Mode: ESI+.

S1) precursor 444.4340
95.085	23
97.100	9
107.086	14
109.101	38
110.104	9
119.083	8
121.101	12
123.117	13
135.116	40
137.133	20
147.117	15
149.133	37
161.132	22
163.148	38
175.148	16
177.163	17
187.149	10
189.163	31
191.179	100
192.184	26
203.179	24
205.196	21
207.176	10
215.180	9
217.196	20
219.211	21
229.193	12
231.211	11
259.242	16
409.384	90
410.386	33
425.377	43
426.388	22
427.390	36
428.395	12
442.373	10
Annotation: Small ions: 163.148 C12H19+, 149.133 C11H17+, 137.133 C10H17+, 97.100 C7H13+. Formula: undetermined. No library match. It comes off at 1070 s.

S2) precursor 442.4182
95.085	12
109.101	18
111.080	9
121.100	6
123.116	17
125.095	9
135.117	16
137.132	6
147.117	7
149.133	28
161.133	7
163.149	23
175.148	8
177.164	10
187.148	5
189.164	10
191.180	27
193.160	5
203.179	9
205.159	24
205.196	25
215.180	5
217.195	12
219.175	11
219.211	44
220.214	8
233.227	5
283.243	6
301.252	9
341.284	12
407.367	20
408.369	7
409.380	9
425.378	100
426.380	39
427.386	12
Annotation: Small ions: 163.149 C12H19+, 135.117 C10H15+. Formula: undetermined. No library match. It comes off at 1051 s.

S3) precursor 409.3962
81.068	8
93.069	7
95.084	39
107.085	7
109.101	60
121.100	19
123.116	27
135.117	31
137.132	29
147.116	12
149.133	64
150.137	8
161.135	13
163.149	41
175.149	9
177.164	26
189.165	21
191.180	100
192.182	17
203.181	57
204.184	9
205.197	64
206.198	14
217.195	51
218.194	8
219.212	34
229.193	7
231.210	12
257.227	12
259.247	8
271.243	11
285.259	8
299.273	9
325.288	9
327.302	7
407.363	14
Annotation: Small ions: 163.149 C12H19+, 149.133 C11H17+. Formula: undetermined. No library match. It comes off at 1057 s.

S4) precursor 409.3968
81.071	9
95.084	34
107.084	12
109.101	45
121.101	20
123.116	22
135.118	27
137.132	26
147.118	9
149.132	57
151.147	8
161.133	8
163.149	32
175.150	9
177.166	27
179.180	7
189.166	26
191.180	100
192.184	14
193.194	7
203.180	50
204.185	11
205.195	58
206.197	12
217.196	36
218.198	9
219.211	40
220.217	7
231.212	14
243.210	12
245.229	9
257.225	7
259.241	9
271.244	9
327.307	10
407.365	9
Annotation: Small ions: 163.149 C12H19+, 135.118 C10H15+, 81.071 C6H9+. Formula: undetermined. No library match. It comes off at 1054 s.

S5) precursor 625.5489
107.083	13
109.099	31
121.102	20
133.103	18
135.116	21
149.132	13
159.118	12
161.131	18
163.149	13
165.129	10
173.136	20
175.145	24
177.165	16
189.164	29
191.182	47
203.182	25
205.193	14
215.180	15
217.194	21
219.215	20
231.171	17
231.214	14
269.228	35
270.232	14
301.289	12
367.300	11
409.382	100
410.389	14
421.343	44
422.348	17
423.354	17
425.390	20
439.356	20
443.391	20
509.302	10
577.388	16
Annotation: Small ions: 165.129 C11H17O+, 163.149 C12H19+. Formula: undetermined. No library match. It comes off at 1067 s.

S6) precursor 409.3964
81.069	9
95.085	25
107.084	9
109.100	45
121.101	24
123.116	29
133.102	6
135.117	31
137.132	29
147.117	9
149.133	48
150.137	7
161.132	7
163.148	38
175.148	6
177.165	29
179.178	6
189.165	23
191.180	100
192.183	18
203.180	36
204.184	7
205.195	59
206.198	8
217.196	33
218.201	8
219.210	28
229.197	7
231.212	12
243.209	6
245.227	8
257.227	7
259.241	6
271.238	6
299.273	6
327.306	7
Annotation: Small ions: 149.133 C11H17+, 135.117 C10H15+. Formula: undetermined. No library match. It comes off at 1052 s.

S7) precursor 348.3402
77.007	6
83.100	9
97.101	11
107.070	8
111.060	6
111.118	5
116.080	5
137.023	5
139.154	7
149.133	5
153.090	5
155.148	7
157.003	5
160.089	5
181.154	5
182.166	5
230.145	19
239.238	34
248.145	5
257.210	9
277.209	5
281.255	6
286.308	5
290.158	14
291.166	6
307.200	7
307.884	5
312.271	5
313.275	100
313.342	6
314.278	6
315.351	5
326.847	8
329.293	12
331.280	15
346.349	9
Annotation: Small ions: 149.133 C11H17+, 116.080 C4H10N3O+, 97.101 C7H13+. Formula: undetermined. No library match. It comes off at 1066 s.

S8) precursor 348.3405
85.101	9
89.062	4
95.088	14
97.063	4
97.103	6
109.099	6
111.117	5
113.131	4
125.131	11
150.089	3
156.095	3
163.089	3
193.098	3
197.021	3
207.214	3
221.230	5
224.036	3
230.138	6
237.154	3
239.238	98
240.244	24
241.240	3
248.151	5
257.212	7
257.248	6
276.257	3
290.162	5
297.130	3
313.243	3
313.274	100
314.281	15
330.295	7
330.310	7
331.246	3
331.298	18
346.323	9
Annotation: Small ions: 125.131 C9H17+, 85.101 C6H13+. Formula: undetermined. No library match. It comes off at 1072 s.

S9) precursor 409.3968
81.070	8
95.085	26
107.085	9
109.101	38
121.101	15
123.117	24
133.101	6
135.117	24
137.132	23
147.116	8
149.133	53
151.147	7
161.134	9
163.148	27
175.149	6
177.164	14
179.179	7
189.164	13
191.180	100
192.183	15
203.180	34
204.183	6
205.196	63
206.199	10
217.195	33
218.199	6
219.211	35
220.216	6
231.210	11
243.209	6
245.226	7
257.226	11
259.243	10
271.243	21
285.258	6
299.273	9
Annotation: Small ions: 163.148 C12H19+, 149.133 C11H17+. Formula: undetermined. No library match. It comes off at 1070 s.

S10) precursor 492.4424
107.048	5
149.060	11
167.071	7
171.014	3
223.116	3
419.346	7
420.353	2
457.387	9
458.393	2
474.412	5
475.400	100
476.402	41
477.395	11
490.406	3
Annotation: Best ion formula, uncertain: C29H59NNaO3+. This ion alone may not settle the call. It comes off at 1064 s.

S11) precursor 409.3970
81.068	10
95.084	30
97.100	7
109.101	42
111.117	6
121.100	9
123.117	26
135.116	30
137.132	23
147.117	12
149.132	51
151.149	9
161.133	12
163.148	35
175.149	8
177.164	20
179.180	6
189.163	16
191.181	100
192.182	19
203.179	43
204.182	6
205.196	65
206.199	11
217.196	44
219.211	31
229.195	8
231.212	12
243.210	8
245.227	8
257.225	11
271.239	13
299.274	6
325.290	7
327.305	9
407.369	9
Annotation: Small ions: 151.149 C11H19+, 111.117 C8H15+, 97.100 C7H13+. Formula: undetermined. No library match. It comes off at 1057 s.

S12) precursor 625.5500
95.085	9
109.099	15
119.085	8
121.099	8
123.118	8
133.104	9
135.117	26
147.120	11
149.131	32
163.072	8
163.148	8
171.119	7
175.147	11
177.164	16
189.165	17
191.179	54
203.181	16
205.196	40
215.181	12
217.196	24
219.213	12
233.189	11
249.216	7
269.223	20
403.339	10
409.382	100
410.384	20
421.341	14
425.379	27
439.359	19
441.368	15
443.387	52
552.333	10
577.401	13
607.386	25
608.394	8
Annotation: Small ions: 135.117 C10H15+, 123.118 C9H15+. Ranked ion formulas (unconfirmed): C42H73O3+ (83% of fragment height). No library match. It comes off at 1068 s.

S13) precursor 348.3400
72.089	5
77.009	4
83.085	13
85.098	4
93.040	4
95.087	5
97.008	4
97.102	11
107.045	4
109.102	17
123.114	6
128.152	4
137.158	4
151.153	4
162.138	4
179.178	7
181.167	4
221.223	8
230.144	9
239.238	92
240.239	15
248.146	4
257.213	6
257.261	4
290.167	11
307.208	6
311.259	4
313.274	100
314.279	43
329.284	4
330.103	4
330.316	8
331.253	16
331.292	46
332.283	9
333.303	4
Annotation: Small ions: 109.102 C8H13+, 97.102 C7H13+, 83.085 C6H11+. Formula: undetermined. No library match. It comes off at 1071 s.

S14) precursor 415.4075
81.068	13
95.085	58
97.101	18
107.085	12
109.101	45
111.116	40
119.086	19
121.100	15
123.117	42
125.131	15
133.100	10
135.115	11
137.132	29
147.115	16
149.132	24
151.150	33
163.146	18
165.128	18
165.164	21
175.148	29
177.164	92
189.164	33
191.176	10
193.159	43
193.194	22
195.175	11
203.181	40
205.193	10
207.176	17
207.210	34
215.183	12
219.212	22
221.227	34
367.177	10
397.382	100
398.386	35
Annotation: Small ions: 125.131 C9H17+, 111.116 C8H15+, 97.101 C7H13+. Formula: undetermined. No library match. It comes off at 1072 s.

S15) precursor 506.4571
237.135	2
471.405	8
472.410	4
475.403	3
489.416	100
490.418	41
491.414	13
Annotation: Best ion formula, uncertain: C32H60NO3+. This ion alone may not settle the call. It comes off at 1066 s.

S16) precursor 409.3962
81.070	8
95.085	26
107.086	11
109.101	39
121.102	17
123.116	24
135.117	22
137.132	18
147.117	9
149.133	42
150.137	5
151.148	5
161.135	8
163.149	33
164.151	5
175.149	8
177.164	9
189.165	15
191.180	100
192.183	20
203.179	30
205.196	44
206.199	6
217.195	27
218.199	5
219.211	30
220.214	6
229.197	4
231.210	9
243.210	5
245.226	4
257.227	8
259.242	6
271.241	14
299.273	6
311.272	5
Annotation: Small ions: 163.149 C12H19+, 135.117 C10H15+. Formula: undetermined. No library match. It comes off at 1066 s.

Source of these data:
Source given for the study: eudicotyledons
Acquired on: Maxis II q-TOF
Preparation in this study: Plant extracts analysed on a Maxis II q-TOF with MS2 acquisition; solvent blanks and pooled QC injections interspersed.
Dataset: Various plant parts
